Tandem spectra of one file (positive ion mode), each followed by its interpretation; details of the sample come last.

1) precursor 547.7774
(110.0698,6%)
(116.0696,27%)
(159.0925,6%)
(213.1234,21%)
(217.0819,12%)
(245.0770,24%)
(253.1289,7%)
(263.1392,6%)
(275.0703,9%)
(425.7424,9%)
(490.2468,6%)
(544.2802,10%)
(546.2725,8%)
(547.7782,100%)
Low-mass fragments fit 116.0696 C5H10NO2+. It comes off at 243 s.

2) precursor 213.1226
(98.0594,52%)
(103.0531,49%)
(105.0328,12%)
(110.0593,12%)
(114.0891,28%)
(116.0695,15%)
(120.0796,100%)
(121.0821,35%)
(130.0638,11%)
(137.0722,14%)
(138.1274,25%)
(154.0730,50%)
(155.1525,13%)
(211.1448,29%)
Ion formula probably C10H17N2O3+. Estimated probability 0.58. It comes off at 244 s.
Peak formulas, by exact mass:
  98.0594 C5H8NO+
  103.0531 C8H7+
  105.0328 C7H5O+
  110.0593 C6H8NO+
  114.0891 C6H12NO+ (loss of C4H5NO2)
  116.0695 C5H10NO2+ (loss of C5H7NO)
  120.0796 C8H10N+ (loss of C2H7NO3)
  130.0638 C9H8N+ (loss of CH9NO3)
  138.1274 C9H16N+ (loss of CHNO3)

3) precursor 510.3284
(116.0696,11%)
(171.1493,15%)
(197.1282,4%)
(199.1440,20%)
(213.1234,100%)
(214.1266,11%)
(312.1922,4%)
Likely CC(C)C(N)C(=O)NC(C(=O)NC(C(=O)N1CCCC1C(=O)N1CCCC1C(=O)O)C(C)C)C(C)C or a close isomer (C25H43N5O6, [M+H]+). Class: Polypeptides. Estimated probability 0.78. It comes off at 246 s.
Possible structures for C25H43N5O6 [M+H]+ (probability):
  CC(C)C(N)C(=O)NC(C(=O)NC(C(=O)N1CCCC1C(=O)N1CCCC1C(=O)O)C(C)C)C(C)C 0.78
  none of these 0.22
Peak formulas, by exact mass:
  116.0696 C5H10NO2+
  171.1493 C9H19N2O+
  199.1440 C10H19N2O2+
  213.1234 C10H17N2O3+
  312.1922 C15H26N3O4+

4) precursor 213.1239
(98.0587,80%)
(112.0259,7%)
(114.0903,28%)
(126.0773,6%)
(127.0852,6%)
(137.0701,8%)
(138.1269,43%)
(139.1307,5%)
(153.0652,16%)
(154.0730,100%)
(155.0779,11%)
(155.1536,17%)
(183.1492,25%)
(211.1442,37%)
C10H17N2O3+; most likely C10H16N2O3 as [M+H]+. No structure assigned. Estimated probability 0.74. It comes off at 247 s.
Peak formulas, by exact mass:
  98.0587 C5H8NO+
  114.0903 C6H12NO+ (loss of C4H5NO2)
  127.0852 C6H11N2O+ (loss of C4H6O2)
  137.0701 C7H9N2O+ (loss of C3H8O2)
  138.1269 C9H16N+ (loss of CHNO3)
  153.0652 C7H9N2O2+ (loss of C3H8O)

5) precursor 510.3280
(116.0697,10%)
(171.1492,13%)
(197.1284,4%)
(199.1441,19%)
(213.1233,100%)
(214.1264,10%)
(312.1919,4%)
Likely CC(C)C(N)C(=O)NC(C(=O)NC(C(=O)N1CCCC1C(=O)N1CCCC1C(=O)O)C(C)C)C(C)C or a close isomer (C25H43N5O6, [M+H]+). Class: Polypeptides. Estimated probability 0.78. It comes off at 251 s.
Possible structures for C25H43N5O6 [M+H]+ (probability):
  CC(C)C(N)C(=O)NC(C(=O)NC(C(=O)N1CCCC1C(=O)N1CCCC1C(=O)O)C(C)C)C(C)C 0.78
  none of these 0.22
Peak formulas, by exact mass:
  116.0697 C5H10NO2+
  171.1492 C9H19N2O+
  199.1441 C10H19N2O2+
  213.1233 C10H17N2O3+

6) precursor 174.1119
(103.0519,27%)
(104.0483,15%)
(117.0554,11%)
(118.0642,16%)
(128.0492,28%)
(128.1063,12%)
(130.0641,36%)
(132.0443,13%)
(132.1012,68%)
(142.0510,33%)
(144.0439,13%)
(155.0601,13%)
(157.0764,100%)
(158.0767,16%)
Ion formula probably C8H16NO3+. Much of the strong signal is not assigned to this ion. It comes off at 251 s.

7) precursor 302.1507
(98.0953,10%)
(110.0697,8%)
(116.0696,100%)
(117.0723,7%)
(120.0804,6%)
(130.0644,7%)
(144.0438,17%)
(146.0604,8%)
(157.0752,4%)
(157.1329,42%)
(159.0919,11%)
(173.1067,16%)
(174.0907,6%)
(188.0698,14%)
Mass differences fit C5H7NO3 to 173.1067. Low-mass fragments fit 116.0696 C5H10NO2+, 98.0953 C6H12N+. Ranked ion formulas (unconfirmed): C13H24N3O3S+ (94% of fragment height). It comes off at 253 s.

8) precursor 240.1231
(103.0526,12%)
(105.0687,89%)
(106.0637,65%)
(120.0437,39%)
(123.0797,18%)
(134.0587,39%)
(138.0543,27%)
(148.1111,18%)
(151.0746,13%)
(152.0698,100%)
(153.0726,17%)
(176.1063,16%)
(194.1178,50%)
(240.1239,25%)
Ion formula probably C12H18NO4+. Estimated probability 0.65. It comes off at 254 s.
Peak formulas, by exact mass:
  103.0526 C8H7+
  105.0687 C8H9+
  106.0637 C7H8N+
  120.0437 C7H6NO+
  123.0797 C8H11O+
  134.0587 C8H8NO+
  138.0543 C7H8NO2+
  148.1111 C10H14N+ (loss of C2H4O4)
  151.0746 C9H11O2+ (loss of C3H7NO2)
  152.0698 C8H10NO2+ (loss of C4H8O2)
  176.1063 C11H14NO+ (loss of CH2O2 + H2O)
  194.1178 C11H16NO2+ (loss of CH2O2)
  240.1239 C12H18NO4+ precursor

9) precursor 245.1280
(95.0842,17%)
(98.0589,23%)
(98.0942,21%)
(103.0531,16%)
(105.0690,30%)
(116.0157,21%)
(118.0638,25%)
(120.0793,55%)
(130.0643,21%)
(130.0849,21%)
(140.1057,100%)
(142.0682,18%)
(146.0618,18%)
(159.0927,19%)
Ion formula probably C14H17N2O2+. Estimated probability 0.87. It comes off at 260 s.
Possible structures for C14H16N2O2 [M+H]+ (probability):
  cyclo(L-Phe-D-Pro), O=C1NC(Cc2ccccc2)C(=O)N2CCCC12 0.25
  none of these 0.75
Peak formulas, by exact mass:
  95.0842 C7H11+
  98.0589 C5H8NO+
  98.0942 C6H12N+
  103.0531 C8H7+
  105.0690 C8H9+
  118.0638 C8H8N+
  120.0793 C8H10N+
  130.0643 C9H8N+
  130.0849 C6H12NO2+
  140.1057 C8H14NO+
  159.0927 C10H11N2+ (loss of C4H6O2)

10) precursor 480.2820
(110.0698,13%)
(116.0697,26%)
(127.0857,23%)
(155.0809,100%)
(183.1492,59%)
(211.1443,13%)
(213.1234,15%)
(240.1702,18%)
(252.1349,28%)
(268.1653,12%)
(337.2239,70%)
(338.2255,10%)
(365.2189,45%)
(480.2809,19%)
Tentatively CCC(C)C(NC(=O)C1CCCN1C(=O)CNC(=O)C1CCCN1)C(=O)N1CCCC1C(=O)O or a related isomer (C23H37N5O6, [M+H]+). Class: Polypeptides. Estimated probability 0.55. It comes off at 269 s.
Possible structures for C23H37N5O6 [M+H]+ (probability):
  CCC(C)C(NC(=O)C1CCCN1C(=O)CNC(=O)C1CCCN1)C(=O)N1CCCC1C(=O)O 0.55
  CC(C)CC(NC(=O)C1CCCN1C(=O)CNC(=O)C1CCCN1)C(=O)N1CCCC1C(=O)O (in silico) 0.03
  none of these 0.42
Peak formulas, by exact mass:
  110.0698 C5H8N3+
  116.0697 C5H10NO2+
  127.0857 C6H11N2O+
  155.0809 C7H11N2O2+
  183.1492 C10H19N2O+
  211.1443 C11H19N2O2+
  213.1234 C10H17N2O3+
  240.1702 C12H22N3O2+
  480.2809 C23H38N5O6+ precursor

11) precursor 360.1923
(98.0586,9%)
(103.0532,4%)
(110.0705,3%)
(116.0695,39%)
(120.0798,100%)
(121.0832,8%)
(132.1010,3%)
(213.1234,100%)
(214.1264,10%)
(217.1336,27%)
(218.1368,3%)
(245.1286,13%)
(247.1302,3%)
Likely Phe-Pro-Pro, NC(Cc1ccccc1)C(=O)N1CCCC1C(=O)N1CCCC1C(=O)O or a close isomer (C19H25N3O4, [M+H]+). Class: Polypeptides. Estimated probability 0.76. It comes off at 272 s.
Possible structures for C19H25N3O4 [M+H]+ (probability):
  Phe-Pro-Pro, NC(Cc1ccccc1)C(=O)N1CCCC1C(=O)N1CCCC1C(=O)O 0.76
  none of these 0.24
Peak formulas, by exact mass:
  98.0586 C5H8NO+
  116.0695 C5H10NO2+
  120.0798 C8H10N+
  213.1234 C10H17N2O3+
  217.1336 C13H17N2O+
  245.1286 C14H17N2O2+

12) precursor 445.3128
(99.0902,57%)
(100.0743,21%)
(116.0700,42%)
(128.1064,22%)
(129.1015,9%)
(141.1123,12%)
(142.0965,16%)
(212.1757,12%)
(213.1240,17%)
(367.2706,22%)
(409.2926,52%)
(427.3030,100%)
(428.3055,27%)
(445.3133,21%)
Ion formula probably C20H41N6O5+. Another ion of the same compound would help confirm this. Estimated probability 0.86. It comes off at 274 s.
Peak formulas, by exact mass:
  99.0902 C5H11N2+
  100.0743 C5H10NO+
  116.0700 C5H10NO2+
  128.1064 C7H14NO+
  141.1123 C6H13N4+
  142.0965 C6H12N3O+
  212.1757 C11H22N3O+
  367.2706 C19H35N4O3+ (loss of CH6N2O2)
  409.2926 C20H37N6O3+ (loss of 2 H2O)
  427.3030 C20H39N6O4+ (loss of H2O)
  445.3133 C20H41N6O5+ precursor

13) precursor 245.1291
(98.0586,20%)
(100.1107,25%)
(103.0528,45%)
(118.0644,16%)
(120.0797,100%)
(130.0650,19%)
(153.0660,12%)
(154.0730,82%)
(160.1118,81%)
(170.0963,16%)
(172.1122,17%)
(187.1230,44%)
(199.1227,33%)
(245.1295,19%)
Tentatively cyclo(L-Phe-D-Pro), O=C1NC(Cc2ccccc2)C(=O)N2CCCC12 or a related isomer (C14H16N2O2, [M+H]+). Class: Carboxylic acids and derivatives. Estimated probability 0.57. It comes off at 284 s.
Possible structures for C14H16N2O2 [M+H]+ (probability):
  cyclo(L-Phe-D-Pro), O=C1NC(Cc2ccccc2)C(=O)N2CCCC12 0.57
  none of these 0.43
Peak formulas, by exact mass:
  98.0586 C5H8NO+
  103.0528 C8H7+
  118.0644 C8H8N+
  120.0797 C8H10N+
  130.0650 C9H8N+
  153.0660 C7H9N2O2+ (loss of C7H8)
  160.1118 C11H14N+ (loss of C3H3NO2)
  170.0963 C12H12N+ (loss of C2H5NO2)
  172.1122 C12H14N+ (loss of C2H3NO2)
  187.1230 C12H15N2+ (loss of C2H2O2)
  199.1227 C13H15N2+ (loss of CH2O2)
  245.1295 C14H17N2O2+ precursor

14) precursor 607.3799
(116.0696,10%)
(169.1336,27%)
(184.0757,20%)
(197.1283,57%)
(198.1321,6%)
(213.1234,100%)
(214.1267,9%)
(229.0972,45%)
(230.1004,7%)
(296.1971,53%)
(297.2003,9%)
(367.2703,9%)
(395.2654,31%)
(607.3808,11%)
Tentatively CC(C)C(NC(=O)C1CCCN1)C(=O)NC(C(=O)NC(C(=O)N1CCCC1C(=O)N1CCCC1C(=O)O)C(C)C)C(C)C or a related isomer (C30H50N6O7, [M+H]+). Class: Polypeptides. Estimated probability 0.62. It comes off at 286 s.
Possible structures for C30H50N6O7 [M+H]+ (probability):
  CC(C)C(NC(=O)C1CCCN1)C(=O)NC(C(=O)NC(C(=O)N1CCCC1C(=O)N1CCCC1C(=O)O)C(C)C)C(C)C 0.62
  CC(C)C(N)C(=O)N1CCCC1C(=O)NC(C(=O)NC(C(=O)N1CCCC1C(=O)N1CCCC1C(=O)O)C(C)C)C(C)C (in silico) 0.04
  none of these 0.34
Peak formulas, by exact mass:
  116.0696 C5H10NO2+
  169.1336 C9H17N2O+
  184.0757 C12H10NO+
  197.1283 C10H17N2O2+
  213.1234 C10H17N2O3+
  607.3808 C30H51N6O7+ precursor

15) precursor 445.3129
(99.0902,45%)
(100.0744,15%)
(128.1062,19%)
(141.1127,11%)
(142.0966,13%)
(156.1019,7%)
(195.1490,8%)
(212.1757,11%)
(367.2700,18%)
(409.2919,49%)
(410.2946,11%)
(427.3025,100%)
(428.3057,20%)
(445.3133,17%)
Ion formula probably C20H41N6O5+. Another ion of the same compound would help confirm this. Estimated probability 0.82. It comes off at 293 s.
Peak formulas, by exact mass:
  99.0902 C5H11N2+
  100.0744 C5H10NO+
  128.1062 C7H14NO+
  141.1127 C6H13N4+
  142.0966 C6H12N3O+
  156.1019 C8H14NO2+
  195.1490 C11H19N2O+
  212.1757 C11H22N3O+
  367.2700 C19H35N4O3+ (loss of CH6N2O2)
  409.2919 C20H37N6O3+ (loss of 2 H2O)
  427.3025 C20H39N6O4+ (loss of H2O)
  445.3133 C20H41N6O5+ precursor

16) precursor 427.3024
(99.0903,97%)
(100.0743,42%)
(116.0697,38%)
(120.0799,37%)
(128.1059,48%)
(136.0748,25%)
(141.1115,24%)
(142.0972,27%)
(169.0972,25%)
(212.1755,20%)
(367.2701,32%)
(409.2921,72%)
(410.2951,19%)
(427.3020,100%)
Likely leupeptin, CC(=O)NC(CC(C)C)C(=O)NC(CC(C)C)C(=O)NC(C=O)CCCNC(=N)N or a close isomer (C20H38N6O4, [M+H]+). Class: Carboxylic acids and derivatives. Estimated probability 0.78. It comes off at 294 s.
Possible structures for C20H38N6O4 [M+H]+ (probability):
  leupeptin, CC(=O)NC(CC(C)C)C(=O)NC(CC(C)C)C(=O)NC(C=O)CCCNC(=N)N 0.23
  Acetyl-leucyl-isoleucyl-argininal, CCC(C)C(NC(=O)C(CC(C)C)NC(C)=O)C(=O)NC(C=O)CCCNC(=N)N 0.03
  none of these 0.74
Peak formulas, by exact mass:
  99.0903 C5H11N2+
  100.0743 C5H10NO+
  116.0697 C5H10NO2+
  120.0799 C8H10N+
  128.1059 C7H14NO+
  136.0748 C8H10NO+
  141.1115 C6H13N4+
  142.0972 C6H12N3O+
  169.0972 C8H13N2O2+
  212.1755 C11H22N3O+
  367.2701 C19H35N4O3+ (loss of CH4N2O)
  409.2921 C20H37N6O3+ (loss of H2O)
  427.3020 C20H39N6O4+ precursor

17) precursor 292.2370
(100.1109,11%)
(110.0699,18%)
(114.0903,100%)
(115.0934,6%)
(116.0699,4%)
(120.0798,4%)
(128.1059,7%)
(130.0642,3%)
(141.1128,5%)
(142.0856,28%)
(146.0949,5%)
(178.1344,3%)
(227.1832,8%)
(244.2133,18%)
Low-mass fragments fit 100.1109 C6H14N+. Ranked ion formulas (unconfirmed): C17H30N3O+ (59% of fragment height). It comes off at 296 s.

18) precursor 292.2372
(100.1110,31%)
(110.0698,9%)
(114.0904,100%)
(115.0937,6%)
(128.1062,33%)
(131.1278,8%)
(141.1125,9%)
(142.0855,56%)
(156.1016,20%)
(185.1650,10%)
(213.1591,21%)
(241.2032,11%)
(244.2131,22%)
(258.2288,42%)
Low-mass fragments fit 100.1110 C6H14N+. It comes off at 299 s.

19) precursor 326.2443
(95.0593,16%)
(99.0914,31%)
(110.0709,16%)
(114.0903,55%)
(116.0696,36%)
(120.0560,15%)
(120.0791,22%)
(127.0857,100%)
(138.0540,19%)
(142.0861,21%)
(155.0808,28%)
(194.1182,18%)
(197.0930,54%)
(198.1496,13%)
Low-mass fragments fit 116.0696 C5H10NO2+, 99.0914 C5H11N2+. It comes off at 308 s.

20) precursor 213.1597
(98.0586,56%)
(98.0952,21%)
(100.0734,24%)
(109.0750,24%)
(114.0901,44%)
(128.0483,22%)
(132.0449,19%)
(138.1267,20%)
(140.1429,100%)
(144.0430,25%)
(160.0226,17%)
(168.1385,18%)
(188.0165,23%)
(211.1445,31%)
C11H21N2O2+; most likely C11H20N2O2 as [M+H]+. No structure assigned. A better scan would help confirm this. Estimated probability 0.71. It comes off at 310 s.
Peak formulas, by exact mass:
  98.0586 C5H8NO+
  98.0952 C6H12N+
  100.0734 C5H10NO+
  109.0750 C6H9N2+
  114.0901 C6H12NO+ (loss of C5H9NO)
  138.1267 C9H16N+ (loss of C2H5NO2)
  140.1429 C9H18N+ (loss of C2H3NO2)
  168.1385 C10H18NO+ (loss of CH3NO)

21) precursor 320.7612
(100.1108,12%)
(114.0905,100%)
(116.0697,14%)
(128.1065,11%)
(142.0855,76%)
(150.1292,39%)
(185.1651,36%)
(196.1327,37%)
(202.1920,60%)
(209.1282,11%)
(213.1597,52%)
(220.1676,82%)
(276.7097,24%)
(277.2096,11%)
Low-mass fragments fit 116.0697 C5H10NO2+, 100.1108 C6H14N+. It comes off at 312 s.

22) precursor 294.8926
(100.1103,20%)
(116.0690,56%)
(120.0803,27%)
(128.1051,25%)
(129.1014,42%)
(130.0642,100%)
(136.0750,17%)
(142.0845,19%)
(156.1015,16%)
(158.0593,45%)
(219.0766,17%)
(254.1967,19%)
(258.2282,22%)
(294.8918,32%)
No confident match or formula. It comes off at 316 s.

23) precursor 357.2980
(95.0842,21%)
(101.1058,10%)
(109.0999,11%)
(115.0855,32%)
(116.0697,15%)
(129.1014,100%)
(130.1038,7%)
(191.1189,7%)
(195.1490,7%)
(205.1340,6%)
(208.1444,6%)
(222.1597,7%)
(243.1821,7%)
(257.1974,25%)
Low-mass fragments fit 116.0697 C5H10NO2+, 115.0855 C5H11N2O+, 101.1058 C5H13N2+. It comes off at 319 s.

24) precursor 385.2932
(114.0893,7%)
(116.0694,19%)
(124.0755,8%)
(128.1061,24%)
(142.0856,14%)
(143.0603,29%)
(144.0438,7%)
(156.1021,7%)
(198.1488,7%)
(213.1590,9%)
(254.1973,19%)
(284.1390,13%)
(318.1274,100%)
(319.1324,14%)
Low-mass fragments fit 116.0694 C5H10NO2+. It comes off at 319 s.

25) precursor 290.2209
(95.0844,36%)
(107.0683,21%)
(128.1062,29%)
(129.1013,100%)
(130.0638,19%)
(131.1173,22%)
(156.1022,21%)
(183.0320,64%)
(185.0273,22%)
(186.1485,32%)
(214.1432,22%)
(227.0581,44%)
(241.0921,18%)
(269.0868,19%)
No annotation. It comes off at 327 s.

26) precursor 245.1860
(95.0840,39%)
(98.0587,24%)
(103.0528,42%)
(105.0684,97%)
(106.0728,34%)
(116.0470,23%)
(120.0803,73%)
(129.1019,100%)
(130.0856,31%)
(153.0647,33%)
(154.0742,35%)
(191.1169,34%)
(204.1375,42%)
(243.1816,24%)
Not annotated. It comes off at 342 s.

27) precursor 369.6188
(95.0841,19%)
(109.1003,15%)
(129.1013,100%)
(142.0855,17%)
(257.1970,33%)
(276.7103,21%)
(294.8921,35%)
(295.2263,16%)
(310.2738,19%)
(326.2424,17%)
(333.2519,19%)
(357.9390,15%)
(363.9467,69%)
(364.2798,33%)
No confident match or formula. It comes off at 342 s.

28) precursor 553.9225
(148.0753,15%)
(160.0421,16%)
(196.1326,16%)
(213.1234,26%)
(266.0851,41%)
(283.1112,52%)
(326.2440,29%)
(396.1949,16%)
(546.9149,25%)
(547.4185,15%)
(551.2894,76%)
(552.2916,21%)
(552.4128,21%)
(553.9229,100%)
No annotation. It comes off at 345 s.

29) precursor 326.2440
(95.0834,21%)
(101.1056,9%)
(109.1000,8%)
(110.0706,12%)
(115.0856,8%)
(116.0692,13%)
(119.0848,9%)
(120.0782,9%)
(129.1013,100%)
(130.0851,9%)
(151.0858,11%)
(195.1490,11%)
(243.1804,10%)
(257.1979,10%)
Low-mass fragments fit 116.0692 C5H10NO2+, 115.0856 C5H11N2O+, 101.1056 C5H13N2+. It comes off at 350 s.

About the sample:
Species: Photorhabdus or Xenorhabdus
MS platform: impact
Preparation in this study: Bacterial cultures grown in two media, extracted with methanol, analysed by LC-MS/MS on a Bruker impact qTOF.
This injection: extract: methanol; method: Bruker impact qTOF LC-MS/MS; material: bacterial culture extract
Project: PhotoXeno Thai screen
